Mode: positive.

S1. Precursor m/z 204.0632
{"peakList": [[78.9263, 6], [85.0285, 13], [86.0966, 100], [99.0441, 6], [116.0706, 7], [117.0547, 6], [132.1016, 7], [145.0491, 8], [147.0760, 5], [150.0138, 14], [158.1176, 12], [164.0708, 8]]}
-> Ion formula C9H11NNaO3+; adduct and structure open. This ion alone may not settle the call. Much of the strong signal is not assigned to this ion. tR 0.4 min.

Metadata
Species: Rattus norvegicus
MS platform: Q Exactive
Preparation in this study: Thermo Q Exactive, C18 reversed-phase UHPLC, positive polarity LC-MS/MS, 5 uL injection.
Study design: Rat plasma and urine were profiled by untargeted LC-MS/MS to study gut microbiome metabolites that are cleared by renal organic anion transporters. The runs include plasma and urine samples from rats, blanks, standard mixes, resuspension solvent and wash runs.
Method: C18 RP-UHPLC, Q Exactive, positive mode
Material: plasma
Accession: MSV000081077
